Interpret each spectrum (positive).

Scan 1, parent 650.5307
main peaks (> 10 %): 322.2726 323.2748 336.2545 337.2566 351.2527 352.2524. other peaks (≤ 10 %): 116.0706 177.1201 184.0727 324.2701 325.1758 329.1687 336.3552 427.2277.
By mass alone: 116.0706 C5H10NO2+. Ranked ion formulas (unconfirmed): C34H72N3O8+ 0.16. It comes off at 407 s.

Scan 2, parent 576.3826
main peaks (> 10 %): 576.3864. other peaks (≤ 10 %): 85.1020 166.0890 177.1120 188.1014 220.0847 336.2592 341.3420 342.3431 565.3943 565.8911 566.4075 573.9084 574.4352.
By mass alone: 85.1020 C6H13+. It comes off at 496 s.

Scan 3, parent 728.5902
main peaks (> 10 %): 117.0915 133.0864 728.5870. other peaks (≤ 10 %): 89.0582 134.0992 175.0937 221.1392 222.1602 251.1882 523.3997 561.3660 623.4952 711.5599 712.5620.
Tentative composition C38H82NO11+. It comes off at 507 s.
Peak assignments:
  728.5870 precursor
  712.5620 C37H78NO11+ (CH4 lost)
  711.5599 C38H79O11+ (NH3 lost)
  117.0915 C6H13O2+

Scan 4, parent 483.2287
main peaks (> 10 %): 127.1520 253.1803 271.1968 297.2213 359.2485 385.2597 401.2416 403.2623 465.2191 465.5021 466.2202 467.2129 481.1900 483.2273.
Losses from the precursor: H2O to 465.2191, HPO3 to 403.2623. It comes off at 417 s.

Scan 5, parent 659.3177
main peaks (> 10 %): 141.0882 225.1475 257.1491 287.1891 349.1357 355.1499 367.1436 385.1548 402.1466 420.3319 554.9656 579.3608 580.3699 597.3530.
No confident match or formula. It comes off at 347 s.

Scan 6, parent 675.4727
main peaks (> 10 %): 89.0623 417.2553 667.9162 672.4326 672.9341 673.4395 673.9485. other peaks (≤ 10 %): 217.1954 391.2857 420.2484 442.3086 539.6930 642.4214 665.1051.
Tentative composition C34H68NaO11+. This ion alone may not settle the call. Some main peaks are unassigned, so the spectrum may be mixed. It comes off at 454 s.

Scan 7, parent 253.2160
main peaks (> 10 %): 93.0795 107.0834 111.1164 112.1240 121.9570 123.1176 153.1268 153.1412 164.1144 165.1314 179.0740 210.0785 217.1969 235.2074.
Ion C16H29O2+, likely [M+H]+ of C16H28O2; structure open. It comes off at 405 s.
Peak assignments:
  235.2074 C16H27O+ (H2O lost)
  217.1969 C16H25+ (2 H2O lost)
  153.1268 C10H17O+
  123.1176 C9H15+
  111.1164 C8H15+
Candidates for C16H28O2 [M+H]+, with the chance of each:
  5-[3-(2,4-diethylcyclopentyl)propyl]oxolan-2-one, CCC1CC(CC)C(CCCC2CCC(=O)O2)C1 (31%)
  none of these (69%)

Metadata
Organism: Homo sapiens
Instrument: maXis
Preparation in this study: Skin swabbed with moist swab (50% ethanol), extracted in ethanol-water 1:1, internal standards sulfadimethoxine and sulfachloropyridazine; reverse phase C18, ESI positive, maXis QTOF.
Clinical group: healthy
Material: facial skin swab
Method: C18 reverse phase, ESI positive, maXis
Extract: ethanol-water 1:1
Dataset: Shiseido skin samples
Keywords: skin, beauty products
